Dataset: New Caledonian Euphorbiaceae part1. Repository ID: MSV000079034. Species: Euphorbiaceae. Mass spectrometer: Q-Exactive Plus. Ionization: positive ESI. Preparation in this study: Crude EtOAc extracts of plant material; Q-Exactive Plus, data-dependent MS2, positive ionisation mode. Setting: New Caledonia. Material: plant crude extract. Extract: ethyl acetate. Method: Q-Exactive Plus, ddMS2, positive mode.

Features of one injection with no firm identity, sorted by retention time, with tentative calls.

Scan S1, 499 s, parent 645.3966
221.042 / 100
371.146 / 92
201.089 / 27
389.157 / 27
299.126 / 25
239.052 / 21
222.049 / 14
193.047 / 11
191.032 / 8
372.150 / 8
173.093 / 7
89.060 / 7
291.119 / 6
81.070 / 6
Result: Small ions: 89.060 C4H9O2+, 81.070 C6H9+.

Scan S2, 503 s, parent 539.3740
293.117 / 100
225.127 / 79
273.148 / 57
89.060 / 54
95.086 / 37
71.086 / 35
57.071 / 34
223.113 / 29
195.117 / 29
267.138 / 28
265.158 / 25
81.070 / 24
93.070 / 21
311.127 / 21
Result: Small ions: 95.086 C7H11+, 93.070 C7H9+, 89.060 C4H9O2+, 81.070 C6H9+, 71.086 C5H11+, 57.071 C4H9+. Commonly read as 89.060 (polyethylene glycol unit), though other structures fit.

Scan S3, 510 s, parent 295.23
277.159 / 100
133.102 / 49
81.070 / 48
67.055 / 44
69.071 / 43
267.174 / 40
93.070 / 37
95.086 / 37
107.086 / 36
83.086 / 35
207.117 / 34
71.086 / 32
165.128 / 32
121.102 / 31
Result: Small ions: 95.086 C7H11+, 93.070 C7H9+, 83.086 C6H11+, 81.070 C6H9+, 71.086 C5H11+, 69.071 C5H9+, 67.055 C5H7+.

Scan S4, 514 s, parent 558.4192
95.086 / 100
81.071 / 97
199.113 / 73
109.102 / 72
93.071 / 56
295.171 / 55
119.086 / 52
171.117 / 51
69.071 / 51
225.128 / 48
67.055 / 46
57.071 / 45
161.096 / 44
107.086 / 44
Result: Small ions: 171.117 C13H15+, 119.086 C9H11+, 109.102 C8H13+, 107.086 C8H11+, 95.086 C7H11+, 93.071 C7H9+, 81.071 C6H9+, 69.071 C5H9+, 67.055 C5H7+, 57.071 C4H9+.

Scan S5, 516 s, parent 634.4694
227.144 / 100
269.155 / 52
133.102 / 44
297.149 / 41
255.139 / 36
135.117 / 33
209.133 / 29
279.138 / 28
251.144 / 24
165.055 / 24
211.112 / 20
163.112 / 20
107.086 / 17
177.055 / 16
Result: Small ions: 163.112 C11H15O+, 135.117 C10H15+, 133.102 C10H13+, 107.086 C8H11+.

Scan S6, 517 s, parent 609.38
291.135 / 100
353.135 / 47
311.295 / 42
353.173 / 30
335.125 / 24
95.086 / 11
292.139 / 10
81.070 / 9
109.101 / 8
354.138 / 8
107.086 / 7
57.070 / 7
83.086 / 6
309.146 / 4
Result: Small ions: 109.101 C8H13+, 107.086 C8H11+, 95.086 C7H11+, 83.086 C6H11+, 81.070 C6H9+, 57.070 C4H9+.

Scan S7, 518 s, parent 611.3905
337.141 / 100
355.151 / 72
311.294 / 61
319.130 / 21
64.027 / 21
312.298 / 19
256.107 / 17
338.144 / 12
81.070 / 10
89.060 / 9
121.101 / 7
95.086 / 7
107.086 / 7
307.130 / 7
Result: Small ions: 107.086 C8H11+, 95.086 C7H11+, 89.060 C4H9O2+, 81.070 C6H9+.

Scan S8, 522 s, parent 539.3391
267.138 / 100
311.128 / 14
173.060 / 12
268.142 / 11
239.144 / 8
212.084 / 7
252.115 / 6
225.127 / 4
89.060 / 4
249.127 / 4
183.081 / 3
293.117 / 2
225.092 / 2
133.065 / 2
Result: Not annotated.

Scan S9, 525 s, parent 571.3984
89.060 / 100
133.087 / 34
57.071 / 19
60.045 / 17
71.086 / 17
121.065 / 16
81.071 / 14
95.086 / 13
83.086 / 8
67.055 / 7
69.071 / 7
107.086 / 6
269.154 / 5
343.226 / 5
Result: Small ions: 133.087 C6H13O3+, 121.065 C8H9O+, 107.086 C8H11+, 95.086 C7H11+, 89.060 C4H9O2+, 83.086 C6H11+, 81.071 C6H9+, 71.086 C5H11+, 69.071 C5H9+, 67.055 C5H7+, 60.045 C2H6NO+, 57.071 C4H9+. Commonly read as 133.087 (polyethylene glycol unit), 89.060 (polyethylene glycol unit), though other structures fit.

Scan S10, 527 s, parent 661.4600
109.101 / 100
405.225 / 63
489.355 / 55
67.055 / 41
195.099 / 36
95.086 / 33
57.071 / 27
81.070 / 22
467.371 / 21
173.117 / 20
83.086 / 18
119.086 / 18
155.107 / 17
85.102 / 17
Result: Small ions: 119.086 C9H11+, 109.101 C8H13+, 95.086 C7H11+, 85.102 C6H13+, 83.086 C6H11+, 81.070 C6H9+, 67.055 C5H7+, 57.071 C4H9+.

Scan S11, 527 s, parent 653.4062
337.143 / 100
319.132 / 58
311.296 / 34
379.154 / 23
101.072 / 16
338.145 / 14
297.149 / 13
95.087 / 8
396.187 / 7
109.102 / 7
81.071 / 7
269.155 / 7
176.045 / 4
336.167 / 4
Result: Small ions: 109.102 C8H13+, 101.072 C4H9N2O+.

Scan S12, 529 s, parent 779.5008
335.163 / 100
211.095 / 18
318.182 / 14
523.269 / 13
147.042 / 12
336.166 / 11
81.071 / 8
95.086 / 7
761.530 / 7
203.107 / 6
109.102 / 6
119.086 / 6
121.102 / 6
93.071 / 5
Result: Small ions: 119.086 C9H11+, 109.102 C8H13+, 95.086 C7H11+, 93.071 C7H9+, 81.071 C6H9+.

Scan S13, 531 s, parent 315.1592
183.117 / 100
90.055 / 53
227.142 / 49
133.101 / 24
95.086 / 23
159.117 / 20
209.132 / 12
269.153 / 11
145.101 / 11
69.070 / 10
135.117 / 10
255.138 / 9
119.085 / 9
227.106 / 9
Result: Small ions: 159.117 C12H15+, 145.101 C11H13+, 135.117 C10H15+, 133.101 C10H13+, 119.085 C9H11+, 95.086 C7H11+, 90.055 C3H8NO2+, 69.070 C5H9+.

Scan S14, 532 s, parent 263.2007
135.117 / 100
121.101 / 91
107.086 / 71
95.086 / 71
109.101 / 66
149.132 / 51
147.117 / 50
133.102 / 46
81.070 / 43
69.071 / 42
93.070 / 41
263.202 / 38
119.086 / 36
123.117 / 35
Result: Small ions: 149.132 C11H17+, 147.117 C11H15+, 135.117 C10H15+, 133.102 C10H13+, 123.117 C9H15+, 119.086 C9H11+, 109.101 C8H13+, 107.086 C8H11+, 95.086 C7H11+, 93.070 C7H9+, 81.070 C6H9+, 69.071 C5H9+.

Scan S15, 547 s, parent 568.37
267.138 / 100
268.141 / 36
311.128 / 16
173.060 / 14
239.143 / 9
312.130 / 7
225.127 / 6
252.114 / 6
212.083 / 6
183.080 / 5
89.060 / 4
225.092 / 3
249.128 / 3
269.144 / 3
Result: Not annotated.
